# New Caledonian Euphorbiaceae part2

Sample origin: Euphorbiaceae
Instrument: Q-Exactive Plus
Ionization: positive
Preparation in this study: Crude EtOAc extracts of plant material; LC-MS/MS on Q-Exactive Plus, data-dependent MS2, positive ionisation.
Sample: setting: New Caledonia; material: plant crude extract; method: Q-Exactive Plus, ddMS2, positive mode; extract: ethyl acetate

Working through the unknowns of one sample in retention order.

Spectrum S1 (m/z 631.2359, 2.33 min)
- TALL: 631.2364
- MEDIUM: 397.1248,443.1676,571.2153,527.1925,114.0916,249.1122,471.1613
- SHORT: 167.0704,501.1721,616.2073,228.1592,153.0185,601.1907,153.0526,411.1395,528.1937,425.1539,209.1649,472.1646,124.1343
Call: Fragments with one fitting formula: 114.0916 C6H12NO+.

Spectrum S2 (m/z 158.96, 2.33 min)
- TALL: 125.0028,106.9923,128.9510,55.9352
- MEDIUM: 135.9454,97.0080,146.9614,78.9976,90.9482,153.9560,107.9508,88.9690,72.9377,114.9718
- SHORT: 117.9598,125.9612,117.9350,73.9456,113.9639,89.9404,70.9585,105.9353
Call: Reads as inorganic or metal-containing ion.

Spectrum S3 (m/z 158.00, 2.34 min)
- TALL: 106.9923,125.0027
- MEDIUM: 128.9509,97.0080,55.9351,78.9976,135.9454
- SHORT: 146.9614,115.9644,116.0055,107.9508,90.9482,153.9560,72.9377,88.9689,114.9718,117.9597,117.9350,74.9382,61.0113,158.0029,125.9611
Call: Reads as inorganic or metal-containing ion.

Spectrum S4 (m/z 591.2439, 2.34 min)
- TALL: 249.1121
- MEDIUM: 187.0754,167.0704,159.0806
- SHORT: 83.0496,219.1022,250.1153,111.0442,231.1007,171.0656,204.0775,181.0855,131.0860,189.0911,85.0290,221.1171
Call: Fragments with one fitting formula: 111.0442 C6H7O2+, 83.0496 C5H7O+.

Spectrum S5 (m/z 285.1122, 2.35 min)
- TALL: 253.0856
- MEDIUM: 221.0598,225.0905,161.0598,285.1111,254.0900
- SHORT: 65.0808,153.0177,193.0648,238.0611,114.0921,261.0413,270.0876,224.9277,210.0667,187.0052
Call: Not annotated.

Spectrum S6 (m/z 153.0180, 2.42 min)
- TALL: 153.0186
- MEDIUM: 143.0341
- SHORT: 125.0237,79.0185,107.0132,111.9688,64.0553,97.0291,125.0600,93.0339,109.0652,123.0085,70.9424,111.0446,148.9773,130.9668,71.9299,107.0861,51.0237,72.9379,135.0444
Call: Fragments with one fitting formula: 125.0237 C6H5O3+, 97.0291 C5H5O2+, 93.0339 C6H5O+, 79.0185 C5H3O+.

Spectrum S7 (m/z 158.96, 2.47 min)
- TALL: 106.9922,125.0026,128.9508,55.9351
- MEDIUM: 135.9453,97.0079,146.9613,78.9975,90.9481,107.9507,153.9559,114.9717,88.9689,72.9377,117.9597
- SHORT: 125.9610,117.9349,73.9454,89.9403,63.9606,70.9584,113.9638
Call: Reads as inorganic or metal-containing ion.

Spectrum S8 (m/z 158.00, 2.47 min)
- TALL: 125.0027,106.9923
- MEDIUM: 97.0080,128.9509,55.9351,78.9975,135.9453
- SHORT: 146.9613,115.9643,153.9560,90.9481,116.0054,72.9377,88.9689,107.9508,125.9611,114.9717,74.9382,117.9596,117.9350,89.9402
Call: Reads as inorganic or metal-containing ion.

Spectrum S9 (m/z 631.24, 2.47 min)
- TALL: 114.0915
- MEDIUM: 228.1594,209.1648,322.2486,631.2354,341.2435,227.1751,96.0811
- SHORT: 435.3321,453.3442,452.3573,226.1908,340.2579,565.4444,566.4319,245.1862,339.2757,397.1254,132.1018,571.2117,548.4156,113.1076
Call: Fragments with one fitting formula: 114.0915 C6H12NO+, 96.0811 C6H10N+.

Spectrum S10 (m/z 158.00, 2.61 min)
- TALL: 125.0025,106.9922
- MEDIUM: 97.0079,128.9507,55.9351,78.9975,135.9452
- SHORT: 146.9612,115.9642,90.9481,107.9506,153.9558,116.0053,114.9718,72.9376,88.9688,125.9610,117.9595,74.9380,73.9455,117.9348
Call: Reads as inorganic or metal-containing ion.

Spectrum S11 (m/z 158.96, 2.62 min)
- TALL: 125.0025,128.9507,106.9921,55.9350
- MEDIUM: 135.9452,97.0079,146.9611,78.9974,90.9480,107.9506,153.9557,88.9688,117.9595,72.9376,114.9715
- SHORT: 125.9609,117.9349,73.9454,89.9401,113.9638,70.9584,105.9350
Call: Reads as inorganic or metal-containing ion.

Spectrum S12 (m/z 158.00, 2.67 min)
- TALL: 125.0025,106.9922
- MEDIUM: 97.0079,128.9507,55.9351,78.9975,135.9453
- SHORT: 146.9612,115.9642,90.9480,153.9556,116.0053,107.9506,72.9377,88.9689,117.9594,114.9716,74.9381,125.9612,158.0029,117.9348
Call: Reads as inorganic or metal-containing ion.

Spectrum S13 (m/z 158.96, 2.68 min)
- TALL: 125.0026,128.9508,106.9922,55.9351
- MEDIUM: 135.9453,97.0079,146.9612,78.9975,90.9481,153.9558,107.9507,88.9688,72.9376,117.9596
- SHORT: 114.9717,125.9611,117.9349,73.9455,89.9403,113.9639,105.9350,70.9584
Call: Reads as inorganic or metal-containing ion.

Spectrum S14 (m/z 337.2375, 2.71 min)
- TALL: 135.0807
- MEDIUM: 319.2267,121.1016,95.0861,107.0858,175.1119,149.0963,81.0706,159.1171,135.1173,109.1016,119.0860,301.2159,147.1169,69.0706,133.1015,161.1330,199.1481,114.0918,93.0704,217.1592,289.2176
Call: Fragments with one fitting formula: 161.1330 C12H17+, 159.1171 C12H15+, 149.0963 C10H13O+, 147.1169 C11H15+, 135.0807 C9H11O+, 119.0860 C9H11+, 114.0918 C6H12NO+, 109.1016 C8H13+, 107.0858 C8H11+, 95.0861 C7H11+, 93.0704 C7H9+, 81.0706 C6H9+, 69.0706 C5H9+.

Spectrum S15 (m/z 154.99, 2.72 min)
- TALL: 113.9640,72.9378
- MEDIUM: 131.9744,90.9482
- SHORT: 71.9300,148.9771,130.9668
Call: Reads as inorganic or metal-containing ion.

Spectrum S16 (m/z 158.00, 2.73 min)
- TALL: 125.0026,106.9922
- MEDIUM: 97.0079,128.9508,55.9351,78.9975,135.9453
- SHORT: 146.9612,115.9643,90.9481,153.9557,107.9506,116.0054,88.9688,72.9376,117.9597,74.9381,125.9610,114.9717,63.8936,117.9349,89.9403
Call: Reads as inorganic or metal-containing ion.

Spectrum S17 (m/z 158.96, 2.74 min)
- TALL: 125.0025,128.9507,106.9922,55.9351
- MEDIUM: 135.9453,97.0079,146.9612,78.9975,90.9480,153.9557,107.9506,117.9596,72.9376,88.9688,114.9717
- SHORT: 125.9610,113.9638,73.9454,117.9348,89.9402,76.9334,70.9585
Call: Reads as inorganic or metal-containing ion.

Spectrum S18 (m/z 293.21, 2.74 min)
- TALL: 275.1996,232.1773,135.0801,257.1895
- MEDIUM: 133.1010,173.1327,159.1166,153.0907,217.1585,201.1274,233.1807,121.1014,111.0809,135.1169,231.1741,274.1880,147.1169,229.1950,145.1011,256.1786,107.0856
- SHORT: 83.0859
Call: Fragments with one fitting formula: 173.1327 C13H17+, 159.1166 C12H15+, 147.1169 C11H15+, 145.1011 C11H13+, 111.0809 C7H11O+, 107.0856 C8H11+, 83.0859 C6H11+.

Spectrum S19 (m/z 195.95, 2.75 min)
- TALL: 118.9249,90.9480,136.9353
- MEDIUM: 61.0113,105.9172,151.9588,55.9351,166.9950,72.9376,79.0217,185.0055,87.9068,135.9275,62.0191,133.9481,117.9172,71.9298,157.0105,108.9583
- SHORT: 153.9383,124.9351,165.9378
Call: Reads as inorganic or metal-containing ion.

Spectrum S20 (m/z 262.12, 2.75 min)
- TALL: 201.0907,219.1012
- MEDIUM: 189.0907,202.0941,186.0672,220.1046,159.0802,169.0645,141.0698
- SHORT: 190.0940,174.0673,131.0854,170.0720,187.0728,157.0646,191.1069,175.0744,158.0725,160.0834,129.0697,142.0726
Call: Reads as calcium adduct ion (CaC9H22N2O4+).

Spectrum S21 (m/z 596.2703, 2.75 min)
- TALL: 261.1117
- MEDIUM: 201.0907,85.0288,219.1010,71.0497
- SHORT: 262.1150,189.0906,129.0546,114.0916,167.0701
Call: Fragments with one fitting formula: 85.0288 C4H5O2+, 71.0497 C4H7O+.

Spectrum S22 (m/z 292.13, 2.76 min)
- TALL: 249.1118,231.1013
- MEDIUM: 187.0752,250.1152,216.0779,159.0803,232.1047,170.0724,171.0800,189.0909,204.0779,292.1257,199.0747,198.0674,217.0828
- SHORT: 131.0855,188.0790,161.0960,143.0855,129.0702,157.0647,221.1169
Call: Reads as calcium adduct ion (CaC10H24N2O5+).
